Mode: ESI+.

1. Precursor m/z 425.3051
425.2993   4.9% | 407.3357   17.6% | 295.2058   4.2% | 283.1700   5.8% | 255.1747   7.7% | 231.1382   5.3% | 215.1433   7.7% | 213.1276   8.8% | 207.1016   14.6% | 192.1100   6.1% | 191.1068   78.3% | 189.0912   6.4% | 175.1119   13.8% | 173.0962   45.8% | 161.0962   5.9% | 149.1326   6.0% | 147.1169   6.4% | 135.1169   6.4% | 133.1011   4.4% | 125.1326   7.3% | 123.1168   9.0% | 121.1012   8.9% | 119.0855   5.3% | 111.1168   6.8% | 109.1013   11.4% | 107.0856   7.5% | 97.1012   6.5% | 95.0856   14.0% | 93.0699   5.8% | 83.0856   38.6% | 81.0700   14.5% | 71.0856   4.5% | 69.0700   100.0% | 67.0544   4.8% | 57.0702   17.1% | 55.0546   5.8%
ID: Composition C28H41O3+; not identified further. A better scan would help confirm this. Confidence 0.97. Eluted at 8.7 min.

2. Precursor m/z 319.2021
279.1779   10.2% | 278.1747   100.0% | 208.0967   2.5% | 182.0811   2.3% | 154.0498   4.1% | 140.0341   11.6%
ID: Tentative formulas, best first: C18H27N2O3+ (87% of fragment height). Top candidate: [M+H]+ of C18H26N2O3. Assuming C18H27N2O3+: fragment formulas: 278.1747 C16H24NO3+, 154.0498 C7H8NO3+, 140.0341 C6H6NO3+. Eluted at 8.7 min.

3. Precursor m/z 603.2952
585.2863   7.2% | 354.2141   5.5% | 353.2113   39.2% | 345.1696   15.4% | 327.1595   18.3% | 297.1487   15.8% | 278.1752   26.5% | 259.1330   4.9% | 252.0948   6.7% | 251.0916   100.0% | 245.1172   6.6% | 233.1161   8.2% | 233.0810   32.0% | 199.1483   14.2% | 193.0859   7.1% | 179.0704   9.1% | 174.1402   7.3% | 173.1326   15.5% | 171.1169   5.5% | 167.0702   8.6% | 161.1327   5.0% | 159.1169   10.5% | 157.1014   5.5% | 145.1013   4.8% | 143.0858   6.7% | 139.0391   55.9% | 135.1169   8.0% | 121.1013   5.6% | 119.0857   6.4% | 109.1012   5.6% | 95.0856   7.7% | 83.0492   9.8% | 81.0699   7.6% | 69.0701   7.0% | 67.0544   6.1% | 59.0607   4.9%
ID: Small ions: 173.1326 C13H17+, 159.1169 C12H15+, 139.0391 C7H7O3+. Tentative formulas, best first: C36H43O8+ (90% of fragment height). Top candidate: [M+H]+ of C36H42O8. Eluted at 8.7 min.

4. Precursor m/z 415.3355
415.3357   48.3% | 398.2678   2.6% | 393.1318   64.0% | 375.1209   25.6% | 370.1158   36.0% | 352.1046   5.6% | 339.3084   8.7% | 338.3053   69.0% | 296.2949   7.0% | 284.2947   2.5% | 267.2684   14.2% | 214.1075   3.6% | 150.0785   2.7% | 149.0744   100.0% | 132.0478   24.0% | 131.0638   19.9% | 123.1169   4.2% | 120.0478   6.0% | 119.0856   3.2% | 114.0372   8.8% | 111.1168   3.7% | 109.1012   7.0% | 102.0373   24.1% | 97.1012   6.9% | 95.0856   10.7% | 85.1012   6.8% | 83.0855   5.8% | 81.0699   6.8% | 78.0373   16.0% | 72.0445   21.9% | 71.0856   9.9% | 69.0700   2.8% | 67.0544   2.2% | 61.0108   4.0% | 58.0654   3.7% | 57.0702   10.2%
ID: Peaks explained: 338.3053 C21H40NO2+, 149.0744 C5H13N2OS+, 102.0373 C4H8NS+. Best ion formula, uncertain: C23H47N2O2S+. Confidence 0.68. Eluted at 8.7 min.
Structure candidates for C23H46N2O2S [M+H]+, most likely first: CCCCCCCCCCCCCCCCCC(=O)NCCC(=O)NCCS (in silico), p=0.13 | not listed, p=0.87

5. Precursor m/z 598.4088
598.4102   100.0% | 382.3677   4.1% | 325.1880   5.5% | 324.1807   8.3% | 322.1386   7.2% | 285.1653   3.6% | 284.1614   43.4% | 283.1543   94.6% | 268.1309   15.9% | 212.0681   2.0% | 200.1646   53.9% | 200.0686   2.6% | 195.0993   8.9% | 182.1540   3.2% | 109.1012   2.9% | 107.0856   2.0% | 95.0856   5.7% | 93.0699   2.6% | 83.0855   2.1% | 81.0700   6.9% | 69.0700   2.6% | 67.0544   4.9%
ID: Small ions: 95.0856 C7H11+, 81.0700 C6H9+, 67.0544 C5H7+. Eluted at 8.7 min.

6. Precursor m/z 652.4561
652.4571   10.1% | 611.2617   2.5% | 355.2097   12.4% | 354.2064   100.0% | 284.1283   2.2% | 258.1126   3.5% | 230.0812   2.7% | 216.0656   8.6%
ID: Peaks explained: 354.2064 C22H28NO3+, 216.0656 C12H10NO3+. Best ion formula, uncertain: C40H62NO6+. Confidence 0.72. Eluted at 8.7 min.

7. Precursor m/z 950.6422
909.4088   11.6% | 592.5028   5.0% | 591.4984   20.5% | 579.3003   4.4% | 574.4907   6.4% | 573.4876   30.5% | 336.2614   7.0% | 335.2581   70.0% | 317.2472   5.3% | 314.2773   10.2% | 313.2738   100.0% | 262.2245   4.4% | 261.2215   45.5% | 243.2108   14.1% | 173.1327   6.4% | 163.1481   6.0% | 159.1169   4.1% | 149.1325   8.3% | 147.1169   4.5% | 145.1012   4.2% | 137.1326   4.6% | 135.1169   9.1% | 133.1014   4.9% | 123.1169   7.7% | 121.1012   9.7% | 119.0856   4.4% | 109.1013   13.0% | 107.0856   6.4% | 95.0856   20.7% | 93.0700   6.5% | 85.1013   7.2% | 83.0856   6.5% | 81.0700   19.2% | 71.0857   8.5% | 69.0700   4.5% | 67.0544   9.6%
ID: Small ions: 109.1013 C8H13+, 95.0856 C7H11+, 81.0700 C6H9+. Eluted at 8.8 min.

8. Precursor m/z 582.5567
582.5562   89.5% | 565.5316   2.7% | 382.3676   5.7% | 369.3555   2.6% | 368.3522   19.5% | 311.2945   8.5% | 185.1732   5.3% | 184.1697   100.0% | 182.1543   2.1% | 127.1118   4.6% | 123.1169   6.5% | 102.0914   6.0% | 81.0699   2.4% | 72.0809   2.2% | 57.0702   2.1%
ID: Best ion formula, uncertain: C35H72N3O3+. A better scan would help confirm this. Confidence 0.72. Eluted at 8.8 min.

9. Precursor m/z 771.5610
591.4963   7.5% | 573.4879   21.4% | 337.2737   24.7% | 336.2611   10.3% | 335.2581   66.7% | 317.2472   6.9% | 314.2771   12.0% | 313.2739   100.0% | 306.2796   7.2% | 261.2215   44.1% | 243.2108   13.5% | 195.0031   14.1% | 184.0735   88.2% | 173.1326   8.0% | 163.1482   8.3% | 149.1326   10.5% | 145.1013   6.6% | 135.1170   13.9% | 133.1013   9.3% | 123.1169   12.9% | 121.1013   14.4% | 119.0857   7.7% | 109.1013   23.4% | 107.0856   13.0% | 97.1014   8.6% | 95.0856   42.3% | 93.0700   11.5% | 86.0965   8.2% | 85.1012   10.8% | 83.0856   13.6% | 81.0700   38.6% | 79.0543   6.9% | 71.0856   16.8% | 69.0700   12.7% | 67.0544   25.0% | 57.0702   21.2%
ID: Small ions: 95.0856 C7H11+, 81.0700 C6H9+, 67.0544 C5H7+. Eluted at 8.8 min.

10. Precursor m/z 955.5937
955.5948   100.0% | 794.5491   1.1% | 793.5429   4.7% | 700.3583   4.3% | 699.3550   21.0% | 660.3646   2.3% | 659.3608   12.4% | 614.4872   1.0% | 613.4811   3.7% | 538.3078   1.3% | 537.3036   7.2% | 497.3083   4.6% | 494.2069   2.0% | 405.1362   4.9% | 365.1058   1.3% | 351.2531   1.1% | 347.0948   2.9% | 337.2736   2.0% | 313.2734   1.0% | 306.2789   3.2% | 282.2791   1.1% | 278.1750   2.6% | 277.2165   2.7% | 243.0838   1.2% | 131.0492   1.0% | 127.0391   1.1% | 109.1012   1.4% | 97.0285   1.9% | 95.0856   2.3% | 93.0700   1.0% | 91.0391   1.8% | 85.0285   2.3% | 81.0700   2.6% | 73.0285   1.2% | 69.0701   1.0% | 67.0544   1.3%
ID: Precursor loses C6H10O5 to 793.5429. Small ions: 95.0856 C7H11+, 85.0285 C4H5O2+, 81.0700 C6H9+. Eluted at 8.8 min.

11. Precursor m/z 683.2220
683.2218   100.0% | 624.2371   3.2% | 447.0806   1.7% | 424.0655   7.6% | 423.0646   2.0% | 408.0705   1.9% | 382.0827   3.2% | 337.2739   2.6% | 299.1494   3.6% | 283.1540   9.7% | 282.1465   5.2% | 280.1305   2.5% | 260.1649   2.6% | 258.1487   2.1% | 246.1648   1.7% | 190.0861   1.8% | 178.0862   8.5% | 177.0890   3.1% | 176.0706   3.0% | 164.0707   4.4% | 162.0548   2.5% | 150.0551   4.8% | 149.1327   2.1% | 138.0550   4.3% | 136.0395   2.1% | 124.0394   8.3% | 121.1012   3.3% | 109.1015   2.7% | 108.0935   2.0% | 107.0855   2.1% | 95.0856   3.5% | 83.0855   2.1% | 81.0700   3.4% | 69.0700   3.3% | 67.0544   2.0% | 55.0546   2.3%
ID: Small ions: 138.0550 C7H8NO2+, 124.0394 C6H6NO2+, 95.0856 C7H11+. Eluted at 8.8 min.

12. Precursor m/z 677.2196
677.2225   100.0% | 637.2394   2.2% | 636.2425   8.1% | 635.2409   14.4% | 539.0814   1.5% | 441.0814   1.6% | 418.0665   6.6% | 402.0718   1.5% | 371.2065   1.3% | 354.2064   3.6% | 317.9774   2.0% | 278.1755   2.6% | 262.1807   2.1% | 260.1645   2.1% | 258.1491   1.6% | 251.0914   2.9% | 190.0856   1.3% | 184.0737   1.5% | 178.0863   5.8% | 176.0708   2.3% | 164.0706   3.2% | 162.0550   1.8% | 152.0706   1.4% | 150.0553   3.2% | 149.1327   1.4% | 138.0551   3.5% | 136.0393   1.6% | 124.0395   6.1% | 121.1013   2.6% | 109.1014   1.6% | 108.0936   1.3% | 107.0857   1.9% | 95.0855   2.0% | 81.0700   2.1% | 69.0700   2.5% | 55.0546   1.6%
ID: Small ions: 138.0551 C7H8NO2+, 124.0395 C6H6NO2+, 121.1013 C9H13+. Eluted at 8.8 min.

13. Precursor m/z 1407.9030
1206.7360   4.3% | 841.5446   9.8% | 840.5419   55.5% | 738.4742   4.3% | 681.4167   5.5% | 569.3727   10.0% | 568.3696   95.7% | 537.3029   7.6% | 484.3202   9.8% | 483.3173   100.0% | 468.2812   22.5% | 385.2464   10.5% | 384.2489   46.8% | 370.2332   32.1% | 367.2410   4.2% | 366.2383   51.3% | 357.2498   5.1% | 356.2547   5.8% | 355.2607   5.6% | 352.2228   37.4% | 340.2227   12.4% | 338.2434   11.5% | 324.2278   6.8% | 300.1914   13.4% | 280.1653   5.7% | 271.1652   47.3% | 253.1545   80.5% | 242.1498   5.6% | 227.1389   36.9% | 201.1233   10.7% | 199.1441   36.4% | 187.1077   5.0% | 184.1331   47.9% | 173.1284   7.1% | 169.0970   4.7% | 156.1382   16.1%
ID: Small ions: 173.1284 C8H17N2O2+, 156.1382 C9H18NO+. Eluted at 8.8 min.

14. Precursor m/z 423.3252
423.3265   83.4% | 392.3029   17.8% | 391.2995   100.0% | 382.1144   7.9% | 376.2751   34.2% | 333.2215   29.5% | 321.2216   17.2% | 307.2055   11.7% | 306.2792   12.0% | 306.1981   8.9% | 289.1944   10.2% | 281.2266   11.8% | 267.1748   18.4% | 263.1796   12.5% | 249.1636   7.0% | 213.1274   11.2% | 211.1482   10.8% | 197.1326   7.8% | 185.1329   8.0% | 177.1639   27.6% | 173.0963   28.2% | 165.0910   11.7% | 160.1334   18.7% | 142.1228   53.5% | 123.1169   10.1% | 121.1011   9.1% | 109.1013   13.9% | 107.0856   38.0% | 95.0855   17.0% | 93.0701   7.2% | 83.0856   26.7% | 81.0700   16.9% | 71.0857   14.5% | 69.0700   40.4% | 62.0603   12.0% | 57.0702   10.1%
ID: Precursor loses CH4O to 391.2995. Best ion formula, uncertain: C29H43O2+. A better scan would help confirm this. Confidence 0.86. Eluted at 8.8 min.

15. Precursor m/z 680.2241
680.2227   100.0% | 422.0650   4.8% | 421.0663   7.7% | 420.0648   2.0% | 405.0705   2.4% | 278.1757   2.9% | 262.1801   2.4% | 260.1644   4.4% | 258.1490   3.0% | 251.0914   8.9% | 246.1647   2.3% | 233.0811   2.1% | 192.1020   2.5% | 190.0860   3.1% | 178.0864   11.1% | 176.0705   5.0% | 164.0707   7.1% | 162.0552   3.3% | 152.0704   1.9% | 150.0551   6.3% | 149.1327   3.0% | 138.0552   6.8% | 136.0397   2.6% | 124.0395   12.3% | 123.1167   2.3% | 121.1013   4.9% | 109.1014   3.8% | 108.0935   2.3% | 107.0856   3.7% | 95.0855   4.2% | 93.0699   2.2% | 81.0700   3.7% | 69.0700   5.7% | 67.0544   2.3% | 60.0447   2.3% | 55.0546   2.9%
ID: Small ions: 138.0552 C7H8NO2+, 124.0395 C6H6NO2+, 69.0700 C5H9+. Eluted at 8.8 min.

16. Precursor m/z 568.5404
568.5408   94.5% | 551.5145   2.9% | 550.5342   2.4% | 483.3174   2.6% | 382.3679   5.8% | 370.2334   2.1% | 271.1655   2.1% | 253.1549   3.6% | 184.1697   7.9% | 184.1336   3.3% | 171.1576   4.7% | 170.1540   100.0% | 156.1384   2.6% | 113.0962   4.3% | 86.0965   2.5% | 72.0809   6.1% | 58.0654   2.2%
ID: Small ions: 170.1540 C10H20NO+, 72.0809 C4H10N+. Tentative formulas, best first: C34H70N3O3+ (72% of fragment height). Top candidate: [M+H]+ of C34H69N3O3. Eluted at 8.8 min.

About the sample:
Species named by the depositors: Alternaria
Mass spectrometer: Q Exactive
Time: 3 weeks
Method: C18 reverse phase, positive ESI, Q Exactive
Extract: ethyl acetate
Material: fungal culture extract
Project: Chemical and Genetic Fungal Diversity
